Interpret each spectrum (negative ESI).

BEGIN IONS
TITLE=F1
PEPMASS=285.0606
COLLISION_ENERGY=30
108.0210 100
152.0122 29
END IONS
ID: [M-H]- of C12H14O8; a weak lead is O=C(O)c1cc(OC2OCC(O)C(O)C2O)ccc1O or something close to it. Class: Organooxygen compounds. This scan alone may not settle the call. It comes off at 1.7 min.
Peaks: m/z 108.0210 C6H4O2-•; m/z 152.0122 C7H4O4-•
Candidates for C12H14O8 [M-H]-, with the chance of each: O=C(O)c1cc(OC2OCC(O)C(O)C2O)ccc1O (0.33); 2,3-dihydroxybenzoic acid, O=C(O)c1cccc(OC2OCC(O)C(O)C2O)c1O (0.03); other (0.64)

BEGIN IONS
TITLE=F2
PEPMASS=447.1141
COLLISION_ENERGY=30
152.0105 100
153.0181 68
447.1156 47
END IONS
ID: Ion C18H23O13-, likely [M-H]- of C18H24O13; structure open. It comes off at 1.8 min.
Peaks: m/z 152.0105 C7H4O4-•; m/z 153.0181 C7H5O4-; m/z 447.1156 C18H23O13- (precursor)

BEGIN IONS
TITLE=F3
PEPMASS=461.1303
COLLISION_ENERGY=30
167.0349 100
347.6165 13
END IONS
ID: [M-H]- of C19H26O13; a weak lead is O=C(OCC1OC(OC2(CO)OC(CO)C(O)C2O)C(O)C(O)C1O)c1ccc(O)cc1 or something close to it. This scan alone may not settle the call. It comes off at 1.8 min.
Peaks: m/z 167.0349 C8H7O4-
Candidates for C19H26O13 [M-H]-, with the chance of each: O=C(OCC1OC(OC2(CO)OC(CO)C(O)C2O)C(O)C(O)C1O)c1ccc(O)cc1 (0.54); O=C(OCC1OC(CO)(OC2OC(CO)C(O)C(O)C2O)C(O)C1O)c1ccc(O)cc1 (0.04); O=C(OC1C(OC2(CO)OC(CO)C(O)C2O)OC(CO)C(O)C1O)c1ccc(O)cc1 (0.03); other (0.39)

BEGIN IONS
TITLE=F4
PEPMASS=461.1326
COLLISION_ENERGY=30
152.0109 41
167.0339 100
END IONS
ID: Ion C19H25O13-, likely [M-H]- of C19H26O13; structure open. It comes off at 1.8 min.
Peaks: m/z 152.0109 C7H4O4-•; m/z 167.0339 C8H7O4-

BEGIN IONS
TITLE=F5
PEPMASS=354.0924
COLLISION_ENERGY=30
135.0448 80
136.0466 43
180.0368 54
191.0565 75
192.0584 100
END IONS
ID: Likely Chlorogenic Acid, O=C(C=Cc1ccc(O)c(O)c1)OC1CC(O)(C(=O)O)CC(O)C1O (C16H18O9, [M-H]-). Class: Cinnamic acids and derivatives. What was isolated is the M+1 isotope of that ion. It comes off at 1.9 min.

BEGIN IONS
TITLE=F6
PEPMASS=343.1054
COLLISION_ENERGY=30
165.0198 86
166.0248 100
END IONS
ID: Best ion formula, uncertain: C15H19O9-. This scan alone may not settle the call. Much of the strong signal is not assigned to this ion. It comes off at 1.9 min.

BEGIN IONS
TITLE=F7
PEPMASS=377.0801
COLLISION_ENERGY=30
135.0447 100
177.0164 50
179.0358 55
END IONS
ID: Best ion formula, uncertain: C19H18ClO6-. This scan alone may not settle the call. It comes off at 2.1 min.

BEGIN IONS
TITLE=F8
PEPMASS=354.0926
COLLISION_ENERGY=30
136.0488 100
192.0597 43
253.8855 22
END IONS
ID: Composition C16H17O9-; not identified further. What was isolated is the M+1 isotope of that ion. It comes off at 2.1 min.

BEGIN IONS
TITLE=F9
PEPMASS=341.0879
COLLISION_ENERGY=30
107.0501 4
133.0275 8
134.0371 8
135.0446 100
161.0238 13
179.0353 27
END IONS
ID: [M-H]- of C15H18O9; probably Caffeic acid 3-glucoside, O=C(O)C=Cc1ccc(O)c(OC2OC(CO)C(O)C(O)C2O)c1 or a near isomer. Class: Organooxygen compounds. It comes off at 2.1 min.
Peaks: m/z 107.0501 C7H7O-; m/z 135.0446 C8H7O2-; m/z 161.0238 C9H5O3-; m/z 179.0353 C9H7O4-
Candidates for C15H18O9 [M-H]-, with the chance of each: Glucocaffeic acid, O=C(O)C=Cc1ccc(OC2OC(CO)C(O)C(O)C2O)c(O)c1 (0.10); Caffeic acid hexoside, O=C(C=Cc1ccc(O)c(O)c1)OC1OC(CO)C(O)C(O)C1O (0.10); Caffeic acid 3-glucoside, O=C(O)C=Cc1ccc(O)c(OC2OC(CO)C(O)C(O)C2O)c1 (0.06); other (0.74)

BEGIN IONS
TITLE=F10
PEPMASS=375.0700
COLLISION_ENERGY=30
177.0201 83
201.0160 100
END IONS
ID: [M+Na-2H]- of C16H18O9; best candidate, uncertain: Cryptochlorogenic acid, O=C(C=Cc1ccc(O)c(O)c1)OC1C(O)CC(O)(C(=O)O)CC1O. Class: Organooxygen compounds. This ion alone may not settle the call. It comes off at 2.1 min.
Peaks: m/z 201.0160 C9H6NaO4-

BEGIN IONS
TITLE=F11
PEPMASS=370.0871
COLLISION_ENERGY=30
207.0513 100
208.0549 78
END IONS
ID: Best ion formula, uncertain: C18H16N3O4S-. Much of the strong signal is not assigned to this ion. It comes off at 2.1 min.

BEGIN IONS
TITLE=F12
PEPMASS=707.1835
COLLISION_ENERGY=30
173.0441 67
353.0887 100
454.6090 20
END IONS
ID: Composition C32H35O18-; not identified further. It comes off at 2.2 min.

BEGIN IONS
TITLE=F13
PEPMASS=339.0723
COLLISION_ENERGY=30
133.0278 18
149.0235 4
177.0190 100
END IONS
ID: [M-H]- of C15H16O9; a weak lead is Esculin, O=c1ccc2cc(OC3OC(CO)C(O)C(O)C3O)c(O)cc2o1 or something close to it. Class: Coumarins and derivatives. It comes off at 2.2 min.
Peaks: m/z 149.0235 C8H5O3-; m/z 177.0190 C9H5O4-
Candidates for C15H16O9 [M-H]-, with the chance of each: Esculin, O=c1ccc2cc(OC3OC(CO)C(O)C(O)C3O)c(O)cc2o1 (0.52); Cichoriin, O=c1ccc2cc(O)c(OC3OC(CO)C(O)C(O)C3O)cc2o1 (0.06); Daphnin, O=c1ccc2ccc(OC3OC(CO)C(O)C(O)C3O)c(O)c2o1 (0.04); other (0.38)

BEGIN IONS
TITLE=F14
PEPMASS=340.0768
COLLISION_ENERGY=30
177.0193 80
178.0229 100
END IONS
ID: Composition C15H15O9-; not identified further. What was isolated is the M+1 isotope of that ion. It comes off at 2.2 min.

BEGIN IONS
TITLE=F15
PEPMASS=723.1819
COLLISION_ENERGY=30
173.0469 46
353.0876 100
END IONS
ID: Ion C32H35O19-, likely [M+HCOO]- of C31H34O17; structure open. It comes off at 2.2 min.
Peaks: m/z 353.0876 C16H17O9-

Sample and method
Organism: Ipomoea batatas
Instrument: Shimadzu LCMS-9030
Preparation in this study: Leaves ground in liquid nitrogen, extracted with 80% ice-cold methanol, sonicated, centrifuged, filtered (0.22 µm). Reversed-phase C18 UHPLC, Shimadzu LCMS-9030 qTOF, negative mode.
Strain: Jane
Method: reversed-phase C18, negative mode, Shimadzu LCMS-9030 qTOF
Material: leaves
Extract: 80% methanol
Study: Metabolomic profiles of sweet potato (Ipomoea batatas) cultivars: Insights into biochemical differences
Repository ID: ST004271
